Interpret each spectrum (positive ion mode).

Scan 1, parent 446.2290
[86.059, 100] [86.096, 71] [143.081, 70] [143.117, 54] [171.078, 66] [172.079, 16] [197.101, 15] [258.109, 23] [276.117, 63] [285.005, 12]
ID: Best ion formula, uncertain: C23H32N3O6+. (p = 0.55). tR 1.7 min.
Assigned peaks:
  258.109 C10H16N3O5+ (loss of C13H16O)
  197.101 C7H17O6+
  171.078 C7H11N2O3+
  86.096 C5H12N+
  86.059 C4H8NO+

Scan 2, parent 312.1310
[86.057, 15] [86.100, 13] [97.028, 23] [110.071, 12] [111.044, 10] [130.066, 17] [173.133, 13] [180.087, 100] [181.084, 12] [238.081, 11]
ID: Best ion formula, uncertain: C12H18N5O5+. A better scan would help confirm this. (p = 0.73). tR 1.8 min.
Assigned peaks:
  238.081 C10H12N3O4+ (loss of C2H6N2O)
  181.084 C8H11N3O2+•
  130.066 C9H8N+ (loss of C3H10N4O5)
  111.044 C6H7O2+
  110.071 C5H8N3+
  97.028 C5H5O2+
Possible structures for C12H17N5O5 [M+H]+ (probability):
  N2,N2-Dimethylguanosine, CN(C)c1nc2c(ncn2C2OC(CO)C(O)C2O)c(=O)[nH]1 (35%)
  other (65%)

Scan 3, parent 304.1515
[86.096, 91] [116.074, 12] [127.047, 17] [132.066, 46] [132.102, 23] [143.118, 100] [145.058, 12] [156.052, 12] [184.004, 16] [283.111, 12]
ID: Composition C12H22N3O6+; not identified further. A better scan would help confirm this. (p = 0.97). tR 1.8 min.
Assigned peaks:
  156.052 C6H8N2O3+•
  143.118 C7H15N2O+ (loss of C5H7NO5)
  132.102 C6H14NO2+ (loss of C6H8N2O4)
  132.066 C5H10NO3+ (loss of C7H12N2O3)
  86.096 C5H12N+
Possible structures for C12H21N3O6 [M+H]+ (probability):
  Asp-Gly-Leu, CC(C)CC(NC(=O)CNC(=O)C(N)CC(=O)O)C(=O)O (19%)
  Asp-Gly-Ile, CCC(C)C(NC(=O)CNC(=O)C(N)CC(=O)O)C(=O)O (5%)
  Gly-Asp-Ile, CCC(C)C(NC(=O)C(CC(=O)O)NC(=O)CN)C(=O)O (4%)
  Leu-Gly-Asp, CC(C)CC(N)C(=O)NCC(=O)NC(CC(=O)O)C(=O)O (4%)
  other (68%)

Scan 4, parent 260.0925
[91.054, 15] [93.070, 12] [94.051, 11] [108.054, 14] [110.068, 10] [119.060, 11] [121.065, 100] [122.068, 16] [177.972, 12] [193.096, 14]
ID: Ion C14H14NO4+, likely [M+H]+ of C14H13NO4; structure open. (p = 0.78). tR 1.8 min.
Assigned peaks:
  121.065 C8H9O+ (loss of C6H5NO3)
  94.051 C2H8NO3+ (loss of C12H6O)
  93.070 C7H9+ (loss of C7H5NO4)
  91.054 C7H7+ (loss of C7H7NO4)

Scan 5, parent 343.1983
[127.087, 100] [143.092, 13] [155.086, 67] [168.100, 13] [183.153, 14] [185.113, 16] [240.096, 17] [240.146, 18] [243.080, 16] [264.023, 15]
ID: Best ion formula, uncertain: C15H27N4O5+. (p = 0.53). tR 1.9 min.
Assigned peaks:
  240.146 C12H20N2O3+•
  168.100 C7H12N4O+•
  155.086 C12H11+ (loss of C3H16N4O5)
  143.092 C5H11N4O+
  127.087 C6H11N2O+

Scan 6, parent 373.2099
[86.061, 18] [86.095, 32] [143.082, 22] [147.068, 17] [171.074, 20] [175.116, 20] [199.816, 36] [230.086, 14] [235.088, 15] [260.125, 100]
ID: Best ion formula, uncertain: C16H29N4O6+. A better scan would help confirm this. tR 2.0 min.

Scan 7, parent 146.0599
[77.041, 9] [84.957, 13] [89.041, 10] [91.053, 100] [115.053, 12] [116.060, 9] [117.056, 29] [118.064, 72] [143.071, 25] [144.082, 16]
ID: Composition C9H8NO+; not identified further. A better scan would help confirm this. tR 2.0 min.

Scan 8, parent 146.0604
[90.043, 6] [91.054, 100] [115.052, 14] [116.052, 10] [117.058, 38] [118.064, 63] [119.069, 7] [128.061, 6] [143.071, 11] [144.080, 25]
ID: Composition C9H8NO+; not identified further. Class: Indoles and derivatives. A better scan would help confirm this. (p = 0.98). tR 2.0 min.
Assigned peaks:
  118.064 C8H8N+ (loss of CO)
  117.058 C8H7N+•
  91.054 C7H7+ (loss of C2HNO)

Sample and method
Organism: Bacteroides fragilis
MS platform: maXis
Sample metadata: extract: methanol; material: bacterial culture; time: 72 h anaerobic incubation; method: polar C18 reverse phase, positive ESI, maXis Q-ToF; strain: Bacteroides fragilis 3_1_12; medium: fecal culture medium with bile salts
Title: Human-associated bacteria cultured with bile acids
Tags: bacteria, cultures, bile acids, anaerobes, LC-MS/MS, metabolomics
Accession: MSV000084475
